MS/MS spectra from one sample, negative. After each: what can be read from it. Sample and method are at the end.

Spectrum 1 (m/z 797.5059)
- 619.4044[100] C32H59O11-
- 751.4998[53] C42H71O11- (CH2O2 lost)
- 390.0330[9]
- 219.0837[8]
- 227.8714[8]
- 232.8046[7]
- 106.9002[7]
- 117.0306[6]
-> Best ion formula, uncertain: C43H73O13-. Estimated probability 0.65. The spectrum may be mixed. RT 647 s. Energy setting: 35.

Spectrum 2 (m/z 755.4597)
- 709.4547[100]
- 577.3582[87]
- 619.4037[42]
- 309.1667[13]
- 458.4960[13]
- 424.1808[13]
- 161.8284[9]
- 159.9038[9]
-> Ranked ion formulas (unconfirmed): C52H64ClO2- (77% of fragment height); C46H63N2O7- (77% of fragment height). Precursor loses CH2O2 to 709.4547. The spectrum may be mixed. RT 647 s. Energy setting: 35.

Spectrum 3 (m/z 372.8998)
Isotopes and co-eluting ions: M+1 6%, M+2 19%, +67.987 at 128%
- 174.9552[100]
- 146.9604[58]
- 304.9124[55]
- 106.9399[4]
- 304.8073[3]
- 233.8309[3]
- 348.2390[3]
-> Likely inorganic or metal-containing ion. Estimated probability 0.80. RT 648 s. Energy setting: 35.

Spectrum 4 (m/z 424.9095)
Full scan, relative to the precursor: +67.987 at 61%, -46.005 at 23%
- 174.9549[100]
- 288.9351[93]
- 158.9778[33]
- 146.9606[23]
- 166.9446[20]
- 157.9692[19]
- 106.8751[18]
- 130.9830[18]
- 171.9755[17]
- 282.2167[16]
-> Likely inorganic or metal-containing ion. Estimated probability 0.80. RT 648 s. Energy setting: 35.

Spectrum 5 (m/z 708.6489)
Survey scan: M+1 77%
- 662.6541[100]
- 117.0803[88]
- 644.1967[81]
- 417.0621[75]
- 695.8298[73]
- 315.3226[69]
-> Best ion formula, uncertain: C44H86NO5-. A better scan would help confirm this. RT 648 s. Energy setting: 35.

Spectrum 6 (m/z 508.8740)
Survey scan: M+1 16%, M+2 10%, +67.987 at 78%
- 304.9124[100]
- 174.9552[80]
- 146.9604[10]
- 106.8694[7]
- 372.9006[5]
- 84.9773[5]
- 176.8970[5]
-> Likely inorganic or metal-containing ion. Estimated probability 0.80. RT 648 s. Energy setting: 35.

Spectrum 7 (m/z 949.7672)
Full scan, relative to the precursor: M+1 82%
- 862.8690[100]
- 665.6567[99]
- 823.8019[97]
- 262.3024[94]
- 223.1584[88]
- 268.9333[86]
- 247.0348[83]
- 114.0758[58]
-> Best ion formula, uncertain: C57H105O10-. Another ion of the same compound would help confirm this. Much of the strong signal is not assigned to this ion. RT 649 s. Energy setting: 35.

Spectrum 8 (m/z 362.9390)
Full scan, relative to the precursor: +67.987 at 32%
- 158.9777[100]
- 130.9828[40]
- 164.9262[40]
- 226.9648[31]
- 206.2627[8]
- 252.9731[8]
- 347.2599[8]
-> Likely inorganic or metal-containing ion. Estimated probability 0.80. RT 649 s. Energy setting: 35.

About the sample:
Species: Homo sapiens
Instrument: Obitrap ID-X Tribrid
Sample metadata: decomposition stage: Fresh; method: HILIC, negative ESI, metabolomics; material: tibial bone; clinical group: deceased body donor; time: 2-10 days (fresh, pre-placement)
Title: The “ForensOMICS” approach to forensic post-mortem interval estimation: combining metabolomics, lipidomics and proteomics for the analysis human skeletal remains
